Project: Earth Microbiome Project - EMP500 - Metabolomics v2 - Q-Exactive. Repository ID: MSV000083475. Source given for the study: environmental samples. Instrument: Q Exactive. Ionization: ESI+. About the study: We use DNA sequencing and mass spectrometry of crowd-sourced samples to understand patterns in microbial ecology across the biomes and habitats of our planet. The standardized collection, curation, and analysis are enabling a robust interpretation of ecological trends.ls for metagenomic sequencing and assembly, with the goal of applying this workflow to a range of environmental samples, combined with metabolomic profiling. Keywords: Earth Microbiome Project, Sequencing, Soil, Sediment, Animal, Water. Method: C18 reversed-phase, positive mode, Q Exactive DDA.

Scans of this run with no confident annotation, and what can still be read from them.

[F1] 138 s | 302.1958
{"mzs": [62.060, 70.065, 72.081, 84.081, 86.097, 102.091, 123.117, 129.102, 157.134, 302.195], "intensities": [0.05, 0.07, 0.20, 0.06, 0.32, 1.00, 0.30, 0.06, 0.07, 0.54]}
Tentatively CC1(C)CC(OC(=O)CCC(=O)O)CC(C)(C)N1CCO (C15H27NO5, [M+H]+).
Annotated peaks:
- 62.060 = C2H8NO+
- 70.065 = C4H8N+
- 72.081 = C4H10N+
- 84.081 = C5H10N+
- 86.097 = C5H12N+
- 102.091 = C5H12NO+
- 123.117 = C9H15+
- 302.195 = C15H28NO5+ (precursor)
Possible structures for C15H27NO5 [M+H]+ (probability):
- CC1(C)CC(OC(=O)CCC(=O)O)CC(C)(C)N1CCO: 0.60
- CC1(C)CC(O)CC(C)(C)N1CCOC(=O)CCC(=O)O: 0.05
- CCON1C(C)(C)CC(OC(=O)CCC(=O)O)CC1(C)C: 0.04
- CC(O)N1C(C)(C)CC(OC(=O)CCC(=O)O)CC1(C)C: 0.03
- not listed: 0.28

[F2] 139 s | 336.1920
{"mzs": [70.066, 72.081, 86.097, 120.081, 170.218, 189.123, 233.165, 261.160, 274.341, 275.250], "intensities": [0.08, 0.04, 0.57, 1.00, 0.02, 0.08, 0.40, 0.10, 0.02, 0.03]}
[M+H]+ of C17H25N3O4; a weak lead is Phe-Leu-Gly, CC(C)CC(NC(=O)C(N)Cc1ccccc1)C(=O)NCC(=O)O or something close to it.
Annotated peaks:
- 70.066 = C4H8N+
- 72.081 = C4H10N+
- 86.097 = C5H12N+
- 120.081 = C8H10N+
- 189.123 = C8H17N2O3+
- 233.165 = C14H21N2O+
- 261.160 = C15H21N2O2+ (C2H5NO2 lost)

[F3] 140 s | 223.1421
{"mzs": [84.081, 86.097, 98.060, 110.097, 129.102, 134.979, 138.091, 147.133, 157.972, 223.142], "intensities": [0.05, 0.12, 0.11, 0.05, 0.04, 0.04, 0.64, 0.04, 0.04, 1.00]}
Ion formula probably C10H20N2NaO2+. This ion alone may not settle the call.
Annotated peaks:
- 84.081 = C5H10N+
- 86.097 = C5H12N+
- 98.060 = C5H8NO+
- 110.097 = C7H12N+
- 129.102 = C6H13N2O+ (C4H7NaO lost)
- 138.091 = C8H12NO+ (C2H8NNaO lost)
- 223.142 = C10H20N2NaO2+ (precursor)

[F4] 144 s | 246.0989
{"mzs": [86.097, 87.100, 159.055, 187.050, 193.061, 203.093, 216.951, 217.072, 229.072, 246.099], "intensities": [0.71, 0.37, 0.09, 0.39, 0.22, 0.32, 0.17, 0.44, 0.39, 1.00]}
C11H12N5O2+; most likely C11H11N5O2 as [M+H]+. No structure assigned. A better scan would help confirm this.
Annotated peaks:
- 159.055 = C9H7N2O+ (C2H5N3O lost)
- 187.050 = C10H7N2O2+ (CH5N3 lost)
- 203.093 = C10H11N4O+ (HNCO lost)
- 217.072 = C10H9N4O2+ (CH3N lost)
- 229.072 = C11H9N4O2+ (NH3 lost)
- 246.099 = C11H12N5O2+ (precursor)
Possible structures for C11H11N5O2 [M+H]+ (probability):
- N=C1NC(=O)C(=C2CCNC(=O)c3[nH]ccc32)N1: 0.47
- NC1=NC(=C2CNC(=O)c3[nH]ccc3C2)C(=O)N1: 0.04
- not listed: 0.49

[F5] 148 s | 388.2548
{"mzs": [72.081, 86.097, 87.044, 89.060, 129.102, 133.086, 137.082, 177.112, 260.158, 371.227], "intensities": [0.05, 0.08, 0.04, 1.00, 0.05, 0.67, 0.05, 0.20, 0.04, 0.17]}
Likely Octaethylene glycol, OCCOCCOCCOCCOCCOCCOCCOCCO (C16H34O9, [M+NH4]+). Likely class: Organooxygen compounds.
Annotated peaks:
- 87.044 = C4H7O2+
- 89.060 = C4H9O2+
- 133.086 = C6H13O3+
- 177.112 = C8H17O4+
- 371.227 = C16H35O9+ (NH3 lost)
Possible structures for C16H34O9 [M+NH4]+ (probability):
- Octaethylene glycol, OCCOCCOCCOCCOCCOCCOCCOCCO: 0.90
- not listed: 0.10

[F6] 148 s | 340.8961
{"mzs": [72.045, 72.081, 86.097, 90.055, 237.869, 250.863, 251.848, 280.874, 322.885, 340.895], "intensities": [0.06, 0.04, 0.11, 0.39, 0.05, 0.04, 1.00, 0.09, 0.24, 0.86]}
Mass differences fit H2O to 322.885. Small ions: 90.055 C3H8NO2+, 86.097 C5H12N+, 72.045 C3H6NO+.

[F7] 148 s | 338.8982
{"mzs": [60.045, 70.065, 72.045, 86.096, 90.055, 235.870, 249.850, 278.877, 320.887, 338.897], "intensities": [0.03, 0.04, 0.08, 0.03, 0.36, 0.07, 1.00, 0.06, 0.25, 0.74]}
Ion formula probably C8H9Br2N2O3+.
Annotated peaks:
- 72.045 = C3H6NO+
- 90.055 = C3H8NO2+
- 235.870 = C5H4Br2N+
- 249.850 = C5H2Br2NO+ (C3H7NO2 lost)
- 278.877 = C6H5Br2N2O+ (C2H4O2 lost)
- 320.887 = C8H7Br2N2O2+ (H2O lost)
- 338.897 = C8H9Br2N2O3+ (precursor)
Possible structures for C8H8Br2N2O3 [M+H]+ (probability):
- 3-[(4,5-dibromo-1H-pyrrole-2-carbonyl)amino]propanoic acid, O=C(O)CCNC(=O)c1cc(Br)c(Br)[nH]1: 0.22
- O=C(O)CCNC(=O)c1[nH]cc(Br)c1Br (in silico): 0.07
- not listed: 0.71

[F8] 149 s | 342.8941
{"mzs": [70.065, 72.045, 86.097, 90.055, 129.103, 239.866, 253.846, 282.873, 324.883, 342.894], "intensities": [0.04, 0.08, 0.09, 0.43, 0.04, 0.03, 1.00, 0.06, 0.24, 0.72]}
Mass differences fit H2O to 324.883. Small ions: 90.055 C3H8NO2+, 86.097 C5H12N+, 72.045 C3H6NO+.

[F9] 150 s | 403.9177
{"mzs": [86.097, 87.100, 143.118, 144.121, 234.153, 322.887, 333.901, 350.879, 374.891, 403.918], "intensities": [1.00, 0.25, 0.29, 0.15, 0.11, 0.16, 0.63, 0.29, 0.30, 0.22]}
Small ions: 143.118 C7H15N2O+, 86.097 C5H12N+.

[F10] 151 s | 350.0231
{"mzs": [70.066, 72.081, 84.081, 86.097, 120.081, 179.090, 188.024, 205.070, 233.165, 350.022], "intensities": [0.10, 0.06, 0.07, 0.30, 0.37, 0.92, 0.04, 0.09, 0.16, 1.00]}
C11H14BrN5NaO2+; most likely C11H14BrN5O2 as [M+Na]+. No structure assigned. This ion alone may not settle the call.
Annotated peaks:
- 70.066 = C4H8N+
- 72.081 = C4H10N+
- 84.081 = C5H10N+
- 86.097 = C5H12N+
- 120.081 = C8H10N+
- 179.090 = C6H12N4NaO+
- 205.070 = C7H10N4NaO2+
- 350.022 = C11H14BrN5NaO2+ (precursor)

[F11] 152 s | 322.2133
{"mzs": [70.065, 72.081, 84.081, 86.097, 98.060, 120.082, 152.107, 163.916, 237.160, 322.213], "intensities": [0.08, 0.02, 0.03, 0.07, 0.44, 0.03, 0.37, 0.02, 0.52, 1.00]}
C17H28N3O3+; most likely C17H27N3O3 as [M+H]+. No structure assigned.
Annotated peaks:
- 70.065 = C4H8N+
- 72.081 = C4H10N+
- 84.081 = C5H10N+
- 86.097 = C5H12N+
- 98.060 = C5H8NO+
- 120.082 = C8H10N+
- 152.107 = C9H14NO+
- 237.160 = C13H21N2O2+ (C4H7NO lost)
- 322.213 = C17H28N3O3+ (precursor)

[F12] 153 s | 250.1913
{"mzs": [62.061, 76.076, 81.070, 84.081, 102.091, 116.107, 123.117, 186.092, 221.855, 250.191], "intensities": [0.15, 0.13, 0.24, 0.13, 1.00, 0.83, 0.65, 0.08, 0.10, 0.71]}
Candidate ion formulas, none certain: C14H24N3O+ (78% of fragment height). The first would be C14H23N3O as [M+H]+. If C14H24N3O+: peaks explained: 123.117 C9H15+, 116.107 C6H14NO+, 102.091 C5H12NO+, 84.081 C5H10N+, 81.070 C6H9+, 76.076 C3H10NO+, 62.061 C2H8NO+.

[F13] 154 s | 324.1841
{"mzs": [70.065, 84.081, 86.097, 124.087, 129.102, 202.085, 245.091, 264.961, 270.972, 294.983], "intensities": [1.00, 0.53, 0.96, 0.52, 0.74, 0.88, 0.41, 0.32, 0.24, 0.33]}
Small ions: 129.102 C6H13N2O+, 124.087 C6H10N3+, 86.097 C5H12N+, 84.081 C5H10N+, 70.065 C4H8N+.

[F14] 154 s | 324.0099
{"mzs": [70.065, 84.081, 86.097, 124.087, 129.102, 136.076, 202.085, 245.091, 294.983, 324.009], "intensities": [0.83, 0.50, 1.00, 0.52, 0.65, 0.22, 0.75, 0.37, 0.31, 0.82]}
Ion formula probably C11H11BrN5O2+. A better scan would help confirm this.

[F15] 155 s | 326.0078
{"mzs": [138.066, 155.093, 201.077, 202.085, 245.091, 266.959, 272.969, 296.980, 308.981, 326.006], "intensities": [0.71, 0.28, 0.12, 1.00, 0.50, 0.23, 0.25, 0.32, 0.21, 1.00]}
Mass differences fit NH3 to 308.981.

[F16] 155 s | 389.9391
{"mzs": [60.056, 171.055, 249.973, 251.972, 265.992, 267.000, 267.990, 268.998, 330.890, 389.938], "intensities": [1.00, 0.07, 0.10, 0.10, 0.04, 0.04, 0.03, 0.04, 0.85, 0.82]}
Candidate ion formulas, none certain: C11H9BrN3O6S+ (79% of fragment height).

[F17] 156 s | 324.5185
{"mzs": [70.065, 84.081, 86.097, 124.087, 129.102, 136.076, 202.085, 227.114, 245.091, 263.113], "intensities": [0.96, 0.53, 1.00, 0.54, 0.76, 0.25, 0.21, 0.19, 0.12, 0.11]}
Small ions: 124.087 C6H10N3+, 86.097 C5H12N+, 84.081 C5H10N+, 70.065 C4H8N+.

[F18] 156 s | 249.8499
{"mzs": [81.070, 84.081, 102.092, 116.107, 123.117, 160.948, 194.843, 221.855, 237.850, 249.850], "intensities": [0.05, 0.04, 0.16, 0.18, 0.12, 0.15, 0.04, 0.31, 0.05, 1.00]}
Ion formula C5H2Br2NO+; adduct and structure open. A better scan would help confirm this.

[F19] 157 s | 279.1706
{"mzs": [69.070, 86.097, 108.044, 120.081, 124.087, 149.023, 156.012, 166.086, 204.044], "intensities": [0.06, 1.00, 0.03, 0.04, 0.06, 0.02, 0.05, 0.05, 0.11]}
[M+H]+ of C15H22N2O3; a weak lead is H-Leu-Phe-OH, CC(C)CC(N)C(=O)NC(Cc1ccccc1)C(=O)O or something close to it. Likely class: Carboxylic acids and derivatives.
Annotated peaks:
- 69.070 = C5H9+
- 86.097 = C5H12N+
- 120.081 = C8H10N+
- 166.086 = C9H12NO2+
Possible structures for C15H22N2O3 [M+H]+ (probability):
- H-Ile-Phe, CCC(C)C(N)C(=O)NC(Cc1ccccc1)C(=O)O: 0.16
- H-Leu-Phe-OH, CC(C)CC(N)C(=O)NC(Cc1ccccc1)C(=O)O: 0.12
- not listed: 0.72

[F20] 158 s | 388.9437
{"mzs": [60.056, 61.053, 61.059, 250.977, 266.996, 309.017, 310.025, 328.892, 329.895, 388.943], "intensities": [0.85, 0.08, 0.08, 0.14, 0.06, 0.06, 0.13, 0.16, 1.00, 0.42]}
Ion formula C11H12Br2N5O+; adduct and structure open. What was isolated is the M+1 isotope of that ion.

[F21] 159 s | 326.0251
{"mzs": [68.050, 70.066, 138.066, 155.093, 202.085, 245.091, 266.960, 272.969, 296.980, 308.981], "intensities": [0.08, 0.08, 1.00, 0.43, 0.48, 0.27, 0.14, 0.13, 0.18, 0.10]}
Likely Nc1nc(O)c(C2CCNC(=O)c3[nH]c(Br)cc32)[nH]1 or a close isomer (C11H12BrN5O2, [M+H]+).
Annotated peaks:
- 68.050 = C4H6N+
- 70.066 = C4H8N+
- 138.066 = C6H8N3O+
- 155.093 = C6H11N4O+
- 202.085 = C10H10N4O+•
Possible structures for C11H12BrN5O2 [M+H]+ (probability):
- Nc1nc(O)c(C2CCNC(=O)c3[nH]c(Br)cc32)[nH]1: 0.45
- Nc1ncc(C(=O)CCNC(=O)c2cc(Br)c[nH]2)[nH]1: 0.03
- not listed: 0.52

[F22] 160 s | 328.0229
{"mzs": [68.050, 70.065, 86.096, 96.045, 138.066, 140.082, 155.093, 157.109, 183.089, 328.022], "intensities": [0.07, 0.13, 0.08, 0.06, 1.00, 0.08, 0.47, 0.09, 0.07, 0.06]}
Small ions: 138.066 C6H8N3O+, 96.045 C5H6NO+, 86.096 C5H12N+, 70.065 C4H8N+, 68.050 C4H6N+.

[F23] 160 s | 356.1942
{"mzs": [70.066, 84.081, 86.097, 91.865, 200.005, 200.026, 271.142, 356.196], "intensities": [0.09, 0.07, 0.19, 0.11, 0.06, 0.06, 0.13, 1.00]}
C18H27N3NaO3+; most likely C18H27N3O3 as [M+Na]+. No structure assigned. This ion alone may not settle the call.
Annotated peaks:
- 70.066 = C4H8N+
- 84.081 = C5H10N+
- 86.097 = C5H12N+
- 271.142 = C14H20N2NaO2+ (C4H7NO lost)
- 356.196 = C18H27N3NaO3+ (precursor)

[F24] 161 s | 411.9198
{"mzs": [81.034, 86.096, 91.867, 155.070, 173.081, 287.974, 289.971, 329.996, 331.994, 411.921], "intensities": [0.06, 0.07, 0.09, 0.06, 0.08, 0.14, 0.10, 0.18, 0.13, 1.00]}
Small ions: 173.081 C8H13O4+, 155.070 C8H11O3+, 86.096 C5H12N+, 81.034 C5H5O+.

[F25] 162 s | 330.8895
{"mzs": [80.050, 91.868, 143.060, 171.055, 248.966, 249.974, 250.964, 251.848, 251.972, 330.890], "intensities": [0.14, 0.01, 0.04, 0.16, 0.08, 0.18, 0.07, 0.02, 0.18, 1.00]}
Reads as inorganic or metal-containing ion.

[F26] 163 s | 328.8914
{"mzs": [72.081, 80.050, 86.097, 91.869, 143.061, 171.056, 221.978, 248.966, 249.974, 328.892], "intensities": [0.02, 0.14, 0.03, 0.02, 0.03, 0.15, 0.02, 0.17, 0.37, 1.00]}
Small ions: 86.097 C5H12N+, 80.050 C5H6N+.

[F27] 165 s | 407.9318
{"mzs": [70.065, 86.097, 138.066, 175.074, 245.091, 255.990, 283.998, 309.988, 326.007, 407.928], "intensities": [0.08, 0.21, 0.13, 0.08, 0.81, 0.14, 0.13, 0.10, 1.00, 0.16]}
Small ions: 138.066 C6H8N3O+, 86.097 C5H12N+, 70.065 C4H8N+.

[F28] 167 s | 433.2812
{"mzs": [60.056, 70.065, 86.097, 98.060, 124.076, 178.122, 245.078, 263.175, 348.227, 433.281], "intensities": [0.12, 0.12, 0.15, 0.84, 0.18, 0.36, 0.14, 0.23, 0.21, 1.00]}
Tentatively O=C1CCCN1CCC(CC(CCN1CCCC1=O)N1CCCC1=O)N1CCCC1=O (C23H36N4O4, [M+H]+).
Annotated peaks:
- 70.065 = C4H8N+
- 86.097 = C5H12N+
- 98.060 = C5H8NO+
- 124.076 = C7H10NO+
- 178.122 = C11H16NO+
- 263.175 = C15H23N2O2+
- 348.227 = C19H30N3O3+ (C4H7NO lost)
- 433.281 = C23H37N4O4+ (precursor)
Possible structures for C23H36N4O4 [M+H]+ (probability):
- O=C1CCCN1CCC(CC(CCN1CCCC1=O)N1CCCC1=O)N1CCCC1=O: 0.69
- not listed: 0.31

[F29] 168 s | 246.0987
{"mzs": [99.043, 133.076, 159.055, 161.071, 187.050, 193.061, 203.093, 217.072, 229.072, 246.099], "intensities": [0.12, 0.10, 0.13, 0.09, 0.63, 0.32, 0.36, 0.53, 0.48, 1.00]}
Tentatively N=C1NC(=O)C(=C2CCNC(=O)c3[nH]ccc32)N1 (C11H11N5O2, [M+H]+).
Annotated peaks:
- 133.076 = C8H9N2+
- 159.055 = C9H7N2O+ (C2H5N3O lost)
- 161.071 = C9H9N2O+ (C2H3N3O lost)
- 187.050 = C10H7N2O2+ (CH5N3 lost)
- 203.093 = C10H11N4O+ (HNCO lost)
- 217.072 = C10H9N4O2+ (CH3N lost)
- 229.072 = C11H9N4O2+ (NH3 lost)
- 246.099 = C11H12N5O2+ (precursor)
Possible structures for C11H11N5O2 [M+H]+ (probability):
- N=C1NC(=O)C(=C2CCNC(=O)c3[nH]ccc32)N1: 0.58
- NC1=NC(=C2CNC(=O)c3[nH]ccc3C2)C(=O)N1: 0.06
- not listed: 0.36

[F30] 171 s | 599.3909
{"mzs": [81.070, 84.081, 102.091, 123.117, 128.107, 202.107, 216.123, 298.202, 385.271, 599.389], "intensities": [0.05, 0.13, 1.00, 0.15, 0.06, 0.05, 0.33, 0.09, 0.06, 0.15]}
Small ions: 128.107 C7H14NO+, 123.117 C9H15+, 102.091 C5H12NO+, 84.081 C5H10N+, 81.070 C6H9+. Candidate ion formulas, none certain: C31H55N2O9+ (80% of fragment height).

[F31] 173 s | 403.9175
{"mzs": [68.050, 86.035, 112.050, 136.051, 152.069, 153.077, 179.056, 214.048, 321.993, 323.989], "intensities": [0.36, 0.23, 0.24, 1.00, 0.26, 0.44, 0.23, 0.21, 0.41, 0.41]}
Small ions: 153.077 C6H9N4O+, 112.050 C4H6N3O+, 68.050 C4H6N+.

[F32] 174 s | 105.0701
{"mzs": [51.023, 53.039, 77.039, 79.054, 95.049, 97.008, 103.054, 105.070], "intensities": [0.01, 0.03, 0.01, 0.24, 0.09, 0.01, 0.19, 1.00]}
Ion formula C8H9+; adduct and structure open.

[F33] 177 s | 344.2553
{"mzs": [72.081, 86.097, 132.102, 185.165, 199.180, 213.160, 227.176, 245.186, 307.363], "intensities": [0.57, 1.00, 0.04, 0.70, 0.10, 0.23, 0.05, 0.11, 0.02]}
[M+H]+ of C17H33N3O4; a weak lead is Val-Leu-Ile, CCC(C)C(NC(=O)C(CC(C)C)NC(=O)C(N)C(C)C)C(=O)O or something close to it. Likely class: Polypeptides.
Annotated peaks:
- 72.081 = C4H10N+
- 86.097 = C5H12N+
- 185.165 = C10H21N2O+
- 199.180 = C11H23N2O+
- 213.160 = C11H21N2O2+
- 227.176 = C12H23N2O2+
- 245.186 = C12H25N2O3+ (C5H9NO lost)

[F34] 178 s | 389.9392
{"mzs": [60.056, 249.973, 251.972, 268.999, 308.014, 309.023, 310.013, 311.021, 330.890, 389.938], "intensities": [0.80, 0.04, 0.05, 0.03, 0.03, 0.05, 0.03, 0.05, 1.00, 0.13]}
Candidate ion formulas, none certain: C11H9BrN3O6S+ (72% of fragment height).
